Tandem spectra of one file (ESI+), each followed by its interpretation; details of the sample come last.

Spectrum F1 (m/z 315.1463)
(57.0706,4) [C4H9+]
(69.0705,6) [C5H9+]
(73.0654,2)
(85.1017,52) [C6H13+]
(86.1050,2)
(89.0601,100) [C4H9O2+]
(90.0635,2)
(107.0703,3)
(124.9905,2)
(129.1275,5) [C8H17O+]
(133.0859,23) [C6H13O3+]
(151.0964,32) [C6H15O4+]
(173.1536,2)
(235.1909,4) [C12H27O4+]
-> [M+H]+ of C12H26O7S; a weak lead is 2-[2-(2-hexoxyethoxy)ethoxy]ethyl hydrogen sulfate, CCCCCCOCCOCCOCCOS(=O)(=O)O or something close to it. Class: Organic sulfuric acids and derivatives. Eluted at 12.9 min.
Ranked candidates for C12H26O7S [M+H]+: 2-[2-(2-hexoxyethoxy)ethoxy]ethyl hydrogen sulfate, CCCCCCOCCOCCOCCOS(=O)(=O)O (0.43) | none of these (0.57)

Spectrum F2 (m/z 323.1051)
(69.0705,8) [C5H9+]
(84.0812,100) [C5H10N+]
(85.0891,5)
(86.0969,32) [C5H12N+]
(95.0859,9) [C7H11+]
(99.0444,6) [C5H7O2+]
(136.0505,17)
(141.0908,5) [C8H13O2+]
(159.0440,7) [C10H7O2+]
(220.9901,81)
(221.9930,5)
(250.0164,12) [C11H8NO4S+]
(306.0789,17)
(323.1057,15) [C15H19N2O4S+ (precursor)]
-> Likely formula C15H18N2O4S ([M+H]+, ion C15H19N2O4S+). Eluted at 12.9 min.

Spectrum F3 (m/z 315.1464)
(57.0705,6) [C4H9+]
(69.0704,6) [C5H9+]
(73.0653,3)
(85.1016,50) [C6H13+]
(86.1051,2)
(89.0601,100) [C4H9O2+]
(107.0705,4) [C4H11O3+]
(124.9903,2)
(129.1273,4) [C8H17O+]
(133.0859,22) [C6H13O3+]
(151.0964,32) [C6H15O4+]
(152.0997,1)
(173.1539,2)
(235.1901,5) [C12H27O4+]
-> [M+H]+ of C12H26O7S; a weak lead is 2-[2-(2-hexoxyethoxy)ethoxy]ethyl hydrogen sulfate, CCCCCCOCCOCCOCCOS(=O)(=O)O or something close to it. Class: Organic sulfuric acids and derivatives. Eluted at 12.9 min.
Ranked candidates for C12H26O7S [M+H]+: 2-[2-(2-hexoxyethoxy)ethoxy]ethyl hydrogen sulfate, CCCCCCOCCOCCOCCOS(=O)(=O)O (0.43) | none of these (0.57)

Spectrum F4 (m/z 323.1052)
(69.0705,9) [C5H9+]
(84.0813,100) [C5H10N+]
(85.0891,5)
(86.0969,33) [C5H12N+]
(95.0859,8) [C7H11+]
(99.0444,6) [C5H7O2+]
(136.0506,16)
(141.0906,4) [C8H13O2+]
(159.0437,8) [C10H7O2+]
(220.9901,87)
(223.0058,5) [C10H7O4S+]
(250.0163,11)
(306.0792,16) [C15H16NO4S+]
(323.1056,17) [C15H19N2O4S+ (precursor)]
-> Likely formula C15H18N2O4S ([M+H]+, ion C15H19N2O4S+). Eluted at 12.9 min.

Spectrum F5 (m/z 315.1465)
(57.0705,5) [C4H9+]
(69.0704,5) [C5H9+]
(73.0654,2)
(85.1016,50) [C6H13+]
(89.0601,100) [C4H9O2+]
(90.0636,2)
(107.0703,4) [C4H11O3+]
(124.9897,1)
(129.1273,6) [C8H17O+]
(133.0858,23) [C6H13O3+]
(151.0963,30) [C6H15O4+]
(173.1536,2)
(235.1897,4)
-> [M+H]+ of C12H26O7S; a weak lead is 2-[2-(2-hexoxyethoxy)ethoxy]ethyl hydrogen sulfate, CCCCCCOCCOCCOCCOS(=O)(=O)O or something close to it. Class: Organic sulfuric acids and derivatives. Eluted at 12.9 min.
Ranked candidates for C12H26O7S [M+H]+: 2-[2-(2-hexoxyethoxy)ethoxy]ethyl hydrogen sulfate, CCCCCCOCCOCCOCCOS(=O)(=O)O (0.43) | none of these (0.57)

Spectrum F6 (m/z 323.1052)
(69.0705,10) [C5H9+]
(84.0813,100) [C5H10N+]
(86.0969,30) [C5H12N+]
(95.0859,11) [C7H11+]
(99.0444,6) [C5H7O2+]
(136.0505,23)
(141.0910,5) [C8H13O2+]
(159.0440,8) [C10H7O2+]
(220.9901,81)
(221.9933,4)
(223.0054,6)
(250.0163,12)
(306.0792,15) [C15H16NO4S+]
(323.1059,15) [C15H19N2O4S+ (precursor)]
-> Tentative composition C15H19N2O4S+. Eluted at 12.9 min.

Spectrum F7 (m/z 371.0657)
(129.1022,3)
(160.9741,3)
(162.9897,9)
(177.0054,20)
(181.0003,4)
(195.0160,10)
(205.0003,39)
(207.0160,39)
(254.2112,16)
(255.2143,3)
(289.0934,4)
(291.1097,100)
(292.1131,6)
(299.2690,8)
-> Tentative composition C16H16N2NaO5S+. Another ion of the same compound would help confirm this. Eluted at 12.9 min.

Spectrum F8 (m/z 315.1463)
(57.0706,4) [C4H9+]
(69.0704,7) [C5H9+]
(73.0653,3)
(83.0861,1)
(85.1017,53) [C6H13+]
(89.0601,100) [C4H9O2+]
(90.0633,1)
(107.0705,3)
(124.9902,1)
(129.1275,5) [C8H17O+]
(133.0859,22) [C6H13O3+]
(151.0964,30) [C6H15O4+]
(173.1539,2)
(235.1917,4) [C12H27O4+]
-> [M+H]+ of C12H26O7S; a weak lead is 2-[2-(2-hexoxyethoxy)ethoxy]ethyl hydrogen sulfate, CCCCCCOCCOCCOCCOS(=O)(=O)O or something close to it. Class: Organic sulfuric acids and derivatives. Eluted at 12.9 min.
Ranked candidates for C12H26O7S [M+H]+: 2-[2-(2-hexoxyethoxy)ethoxy]ethyl hydrogen sulfate, CCCCCCOCCOCCOCCOS(=O)(=O)O (0.43) | none of these (0.57)

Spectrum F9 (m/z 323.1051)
(69.0704,8) [C5H9+]
(84.0812,100) [C5H10N+]
(85.0890,5)
(86.0969,33) [C5H12N+]
(95.0859,9) [C7H11+]
(99.0443,6) [C5H7O2+]
(136.0505,24)
(141.0908,5) [C8H13O2+]
(159.0440,8) [C10H7O2+]
(220.9901,89)
(221.9932,5)
(250.0165,15) [C11H8NO4S+]
(306.0789,17)
(323.1059,18) [C15H19N2O4S+ (precursor)]
-> Likely formula C15H18N2O4S ([M+H]+, ion C15H19N2O4S+). Eluted at 12.9 min.

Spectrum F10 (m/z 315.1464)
(57.0706,5) [C4H9+]
(69.0706,6) [C5H9+]
(85.1017,50) [C6H13+]
(89.0601,100) [C4H9O2+]
(90.0633,3)
(107.0705,4)
(124.9904,2)
(129.1273,5) [C8H17O+]
(133.0859,23) [C6H13O3+]
(151.0963,28) [C6H15O4+]
(152.0993,1)
(173.1534,2)
(235.1898,4)
-> [M+H]+ of C12H26O7S; a weak lead is 2-[2-(2-hexoxyethoxy)ethoxy]ethyl hydrogen sulfate, CCCCCCOCCOCCOCCOS(=O)(=O)O or something close to it. Class: Organic sulfuric acids and derivatives. Eluted at 13.0 min.
Ranked candidates for C12H26O7S [M+H]+: 2-[2-(2-hexoxyethoxy)ethoxy]ethyl hydrogen sulfate, CCCCCCOCCOCCOCCOS(=O)(=O)O (0.43) | none of these (0.57)

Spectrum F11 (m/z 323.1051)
(69.0705,8) [C5H9+]
(84.0812,100) [C5H10N+]
(85.0890,6)
(86.0969,30) [C5H12N+]
(95.0859,9) [C7H11+]
(99.0443,7) [C5H7O2+]
(136.0504,19)
(141.0909,5) [C8H13O2+]
(159.0440,9) [C10H7O2+]
(220.9902,87)
(223.0059,5) [C10H7O4S+]
(250.0165,12) [C11H8NO4S+]
(306.0787,17)
(323.1059,18) [C15H19N2O4S+ (precursor)]
-> Likely formula C15H18N2O4S ([M+H]+, ion C15H19N2O4S+). Eluted at 13.0 min.

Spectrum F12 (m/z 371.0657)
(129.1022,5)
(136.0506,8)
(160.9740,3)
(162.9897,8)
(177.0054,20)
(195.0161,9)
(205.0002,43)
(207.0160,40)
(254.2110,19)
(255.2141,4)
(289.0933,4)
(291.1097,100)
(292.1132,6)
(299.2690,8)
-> Tentative composition C16H16N2NaO5S+. Another ion of the same compound would help confirm this. Eluted at 13.0 min.

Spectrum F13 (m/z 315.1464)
(57.0706,5) [C4H9+]
(69.0704,7) [C5H9+]
(85.1017,50) [C6H13+]
(86.1049,1)
(89.0601,100) [C4H9O2+]
(90.0633,2)
(107.0703,5) [C4H11O3+]
(129.1272,5) [C8H17O+]
(133.0858,20) [C6H13O3+]
(151.0963,31) [C6H15O4+]
(152.1001,1)
(173.1531,1)
(235.1895,4)
-> [M+H]+ of C12H26O7S; a weak lead is 2-[2-(2-hexoxyethoxy)ethoxy]ethyl hydrogen sulfate, CCCCCCOCCOCCOCCOS(=O)(=O)O or something close to it. Class: Organic sulfuric acids and derivatives. Eluted at 13.0 min.
Ranked candidates for C12H26O7S [M+H]+: 2-[2-(2-hexoxyethoxy)ethoxy]ethyl hydrogen sulfate, CCCCCCOCCOCCOCCOS(=O)(=O)O (0.43) | none of these (0.57)

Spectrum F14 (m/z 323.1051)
(69.0705,7) [C5H9+]
(84.0812,100) [C5H10N+]
(86.0969,32) [C5H12N+]
(95.0860,8) [C7H11+]
(99.0443,5) [C5H7O2+]
(136.0504,15)
(159.0439,8) [C10H7O2+]
(220.9901,93)
(221.9932,5)
(223.0056,6) [C10H7O4S+]
(242.1179,4) [C15H16NO2+]
(250.0165,11) [C11H8NO4S+]
(306.0788,17)
(323.1057,19) [C15H19N2O4S+ (precursor)]
-> Likely formula C15H18N2O4S ([M+H]+, ion C15H19N2O4S+). Eluted at 13.0 min.

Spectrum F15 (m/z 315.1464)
(57.0705,5) [C4H9+]
(69.0704,7) [C5H9+]
(85.1016,49) [C6H13+]
(86.1052,2)
(89.0601,100) [C4H9O2+]
(90.0635,2)
(107.0705,4) [C4H11O3+]
(124.9906,2)
(129.1273,5) [C8H17O+]
(133.0858,21) [C6H13O3+]
(151.0964,30) [C6H15O4+]
(173.1535,2)
(235.1901,5) [C12H27O4+]
-> [M+H]+ of C12H26O7S; a weak lead is 2-[2-(2-hexoxyethoxy)ethoxy]ethyl hydrogen sulfate, CCCCCCOCCOCCOCCOS(=O)(=O)O or something close to it. Class: Organic sulfuric acids and derivatives. Eluted at 13.0 min.
Ranked candidates for C12H26O7S [M+H]+: 2-[2-(2-hexoxyethoxy)ethoxy]ethyl hydrogen sulfate, CCCCCCOCCOCCOCCOS(=O)(=O)O (0.43) | none of these (0.57)

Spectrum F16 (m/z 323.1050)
(69.0705,8) [C5H9+]
(84.0812,100) [C5H10N+]
(85.0891,5)
(86.0969,28) [C5H12N+]
(95.0860,9) [C7H11+]
(99.0445,5) [C5H7O2+]
(136.0504,17)
(159.0437,9) [C10H7O2+]
(220.9901,94)
(221.9923,6)
(223.0057,6) [C10H7O4S+]
(250.0169,13) [C11H8NO4S+]
(306.0789,18)
(323.1057,18) [C15H19N2O4S+ (precursor)]
-> Likely formula C15H18N2O4S ([M+H]+, ion C15H19N2O4S+). Eluted at 13.0 min.

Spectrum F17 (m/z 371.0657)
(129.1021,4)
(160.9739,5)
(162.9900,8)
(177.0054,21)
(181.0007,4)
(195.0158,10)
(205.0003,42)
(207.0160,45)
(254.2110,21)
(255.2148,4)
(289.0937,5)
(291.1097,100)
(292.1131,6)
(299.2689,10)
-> Tentative composition C16H16N2NaO5S+. Another ion of the same compound would help confirm this. Eluted at 13.0 min.

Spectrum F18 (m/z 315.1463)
(57.0705,4) [C4H9+]
(69.0705,6) [C5H9+]
(73.0652,2)
(85.1016,52) [C6H13+]
(86.1049,1)
(89.0601,100) [C4H9O2+]
(90.0633,1)
(107.0703,3)
(124.9904,1)
(129.1272,4) [C8H17O+]
(133.0858,21) [C6H13O3+]
(151.0964,30) [C6H15O4+]
(173.1529,1)
(235.1899,4)
-> [M+H]+ of C12H26O7S; a weak lead is 2-[2-(2-hexoxyethoxy)ethoxy]ethyl hydrogen sulfate, CCCCCCOCCOCCOCCOS(=O)(=O)O or something close to it. Class: Organic sulfuric acids and derivatives. Eluted at 13.0 min.
Ranked candidates for C12H26O7S [M+H]+: 2-[2-(2-hexoxyethoxy)ethoxy]ethyl hydrogen sulfate, CCCCCCOCCOCCOCCOS(=O)(=O)O (0.43) | none of these (0.57)

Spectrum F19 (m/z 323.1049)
(69.0704,8) [C5H9+]
(84.0812,100) [C5H10N+]
(86.0968,32) [C5H12N+]
(95.0859,7) [C7H11+]
(99.0444,7) [C5H7O2+]
(136.0504,18)
(159.0438,7) [C10H7O2+]
(220.9900,96)
(221.9929,5)
(223.0053,6)
(242.1173,5) [C15H16NO2+]
(250.0164,13)
(306.0789,19)
(323.1056,21) [C15H19N2O4S+ (precursor)]
-> Likely formula C15H18N2O4S ([M+H]+, ion C15H19N2O4S+). Eluted at 13.0 min.

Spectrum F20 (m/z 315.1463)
(57.0705,5) [C4H9+]
(69.0705,5) [C5H9+]
(73.0654,2)
(85.1017,51) [C6H13+]
(89.0601,100) [C4H9O2+]
(90.0634,2)
(107.0702,4)
(124.9903,1)
(129.1275,4)
(133.0859,21) [C6H13O3+]
(151.0963,30) [C6H15O4+]
(173.1535,3)
(235.1904,5) [C12H27O4+]
-> [M+H]+ of C12H26O7S; a weak lead is 2-[2-(2-hexoxyethoxy)ethoxy]ethyl hydrogen sulfate, CCCCCCOCCOCCOCCOS(=O)(=O)O or something close to it. Class: Organic sulfuric acids and derivatives. Eluted at 13.0 min.
Ranked candidates for C12H26O7S [M+H]+: 2-[2-(2-hexoxyethoxy)ethoxy]ethyl hydrogen sulfate, CCCCCCOCCOCCOCCOS(=O)(=O)O (0.43) | none of these (0.57)

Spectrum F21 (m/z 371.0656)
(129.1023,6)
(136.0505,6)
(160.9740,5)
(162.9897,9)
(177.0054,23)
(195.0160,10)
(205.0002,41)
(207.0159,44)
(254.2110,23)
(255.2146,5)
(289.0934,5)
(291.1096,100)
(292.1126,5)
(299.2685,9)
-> Neutral losses: SO3 to 291.1096. Fragments with one fitting formula: 136.0505 C6H6N3O+, 129.1023 C6H13N2O+. Eluted at 13.0 min.

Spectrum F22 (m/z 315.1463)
(57.0705,4)
(69.0704,5) [C5H9+]
(73.0654,2)
(83.0858,1)
(85.1016,50) [C6H13+]
(86.1051,2)
(89.0601,100) [C4H9O2+]
(90.0635,1)
(107.0702,4)
(124.9903,1)
(129.1277,4)
(133.0859,21) [C6H13O3+]
(151.0963,30) [C6H15O4+]
(235.1895,4)
-> [M+H]+ of C12H26O7S; a weak lead is 2-[2-(2-hexoxyethoxy)ethoxy]ethyl hydrogen sulfate, CCCCCCOCCOCCOCCOS(=O)(=O)O or something close to it. Eluted at 13.0 min.
Ranked candidates for C12H26O7S [M+H]+: 2-[2-(2-hexoxyethoxy)ethoxy]ethyl hydrogen sulfate, CCCCCCOCCOCCOCCOS(=O)(=O)O (0.43) | none of these (0.57)

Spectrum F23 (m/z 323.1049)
(69.0704,8) [C5H9+]
(84.0812,100) [C5H10N+]
(85.0891,4)
(86.0968,31) [C5H12N+]
(95.0860,9) [C7H11+]
(99.0443,6) [C5H7O2+]
(136.0504,16)
(159.0437,8) [C10H7O2+]
(220.9900,80)
(221.9932,6)
(223.0056,5) [C10H7O4S+]
(250.0164,12) [C11H8NO4S+]
(306.0791,16)
(323.1056,15) [C15H19N2O4S+ (precursor)]
-> Likely formula C15H18N2O4S ([M+H]+, ion C15H19N2O4S+). Eluted at 13.0 min.

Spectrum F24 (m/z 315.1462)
(57.0706,4)
(69.0706,6) [C5H9+]
(73.0652,2)
(85.1016,46) [C6H13+]
(86.1048,1)
(89.0601,100) [C4H9O2+]
(90.0632,2)
(107.0705,4)
(124.9898,3)
(129.1273,5) [C8H17O+]
(133.0860,19) [C6H13O3+]
(151.0963,30) [C6H15O4+]
(173.1531,2)
(235.1900,4)
-> [M+H]+ of C12H26O7S; a weak lead is 2-[2-(2-hexoxyethoxy)ethoxy]ethyl hydrogen sulfate, CCCCCCOCCOCCOCCOS(=O)(=O)O or something close to it. Class: Organic sulfuric acids and derivatives. Eluted at 13.0 min.
Ranked candidates for C12H26O7S [M+H]+: 2-[2-(2-hexoxyethoxy)ethoxy]ethyl hydrogen sulfate, CCCCCCOCCOCCOCCOS(=O)(=O)O (0.43) | none of these (0.57)

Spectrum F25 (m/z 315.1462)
(57.0705,4) [C4H9+]
(69.0706,7) [C5H9+]
(73.0656,2)
(83.0860,1)
(85.1017,49) [C6H13+]
(89.0601,100) [C4H9O2+]
(90.0633,2)
(107.0705,4) [C4H11O3+]
(124.9904,2)
(129.1273,5) [C8H17O+]
(133.0859,23) [C6H13O3+]
(151.0964,31) [C6H15O4+]
(173.1536,2)
(235.1901,5) [C12H27O4+]
-> [M+H]+ of C12H26O7S; a weak lead is 2-[2-(2-hexoxyethoxy)ethoxy]ethyl hydrogen sulfate, CCCCCCOCCOCCOCCOS(=O)(=O)O or something close to it. Class: Organic sulfuric acids and derivatives. Eluted at 13.0 min.
Ranked candidates for C12H26O7S [M+H]+: 2-[2-(2-hexoxyethoxy)ethoxy]ethyl hydrogen sulfate, CCCCCCOCCOCCOCCOS(=O)(=O)O (0.43) | none of these (0.57)

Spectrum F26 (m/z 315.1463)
(57.0706,5) [C4H9+]
(69.0705,5) [C5H9+]
(73.0654,2)
(85.1016,52) [C6H13+]
(86.1050,1)
(89.0601,100) [C4H9O2+]
(90.0635,2)
(107.0704,4)
(124.9901,1)
(129.1272,6) [C8H17O+]
(133.0859,22) [C6H13O3+]
(151.0964,30) [C6H15O4+]
(173.1535,3)
(235.1895,5)
-> [M+H]+ of C12H26O7S; a weak lead is 2-[2-(2-hexoxyethoxy)ethoxy]ethyl hydrogen sulfate, CCCCCCOCCOCCOCCOS(=O)(=O)O or something close to it. Class: Organic sulfuric acids and derivatives. Eluted at 13.0 min.
Ranked candidates for C12H26O7S [M+H]+: 2-[2-(2-hexoxyethoxy)ethoxy]ethyl hydrogen sulfate, CCCCCCOCCOCCOCCOS(=O)(=O)O (0.43) | none of these (0.57)

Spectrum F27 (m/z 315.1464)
(57.0706,5) [C4H9+]
(69.0705,7) [C5H9+]
(73.0654,2)
(85.1017,54) [C6H13+]
(86.1050,2)
(89.0601,100) [C4H9O2+]
(90.0636,3)
(107.0705,5) [C4H11O3+]
(124.9904,2)
(129.1273,5) [C8H17O+]
(133.0858,22) [C6H13O3+]
(151.0964,33) [C6H15O4+]
(173.1540,2)
(235.1904,4) [C12H27O4+]
-> [M+H]+ of C12H26O7S; a weak lead is 2-[2-(2-hexoxyethoxy)ethoxy]ethyl hydrogen sulfate, CCCCCCOCCOCCOCCOS(=O)(=O)O or something close to it. Class: Organic sulfuric acids and derivatives. Eluted at 13.1 min.
Ranked candidates for C12H26O7S [M+H]+: 2-[2-(2-hexoxyethoxy)ethoxy]ethyl hydrogen sulfate, CCCCCCOCCOCCOCCOS(=O)(=O)O (0.43) | none of these (0.57)

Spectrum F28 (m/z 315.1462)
(57.0706,4)
(69.0706,5) [C5H9+]
(73.0652,1)
(83.0863,1)
(85.1016,51) [C6H13+]
(89.0601,100) [C4H9O2+]
(90.0636,2)
(107.0703,4)
(124.9904,2)
(129.1276,5) [C8H17O+]
(133.0859,22) [C6H13O3+]
(151.0964,33) [C6H15O4+]
(173.1532,2)
(235.1899,3)
-> [M+H]+ of C12H26O7S; a weak lead is 2-[2-(2-hexoxyethoxy)ethoxy]ethyl hydrogen sulfate, CCCCCCOCCOCCOCCOS(=O)(=O)O or something close to it. Class: Organic sulfuric acids and derivatives. Eluted at 13.1 min.
Ranked candidates for C12H26O7S [M+H]+: 2-[2-(2-hexoxyethoxy)ethoxy]ethyl hydrogen sulfate, CCCCCCOCCOCCOCCOS(=O)(=O)O (0.43) | none of these (0.57)

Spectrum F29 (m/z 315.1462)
(57.0706,6) [C4H9+]
(69.0704,5) [C5H9+]
(73.0654,1)
(85.1016,53) [C6H13+]
(86.1048,1)
(89.0601,100) [C4H9O2+]
(90.0636,1)
(107.0702,3)
(124.9900,1)
(129.1273,5) [C8H17O+]
(133.0859,24) [C6H13O3+]
(151.0963,34) [C6H15O4+]
(173.1541,2)
(235.1897,3)
-> [M+H]+ of C12H26O7S; a weak lead is 2-[2-(2-hexoxyethoxy)ethoxy]ethyl hydrogen sulfate, CCCCCCOCCOCCOCCOS(=O)(=O)O or something close to it. Class: Organic sulfuric acids and derivatives. Eluted at 13.1 min.
Ranked candidates for C12H26O7S [M+H]+: 2-[2-(2-hexoxyethoxy)ethoxy]ethyl hydrogen sulfate, CCCCCCOCCOCCOCCOS(=O)(=O)O (0.43) | none of these (0.57)

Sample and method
Source given for the study: environmental samples
This injection: method: carboxylic derivatization
Study: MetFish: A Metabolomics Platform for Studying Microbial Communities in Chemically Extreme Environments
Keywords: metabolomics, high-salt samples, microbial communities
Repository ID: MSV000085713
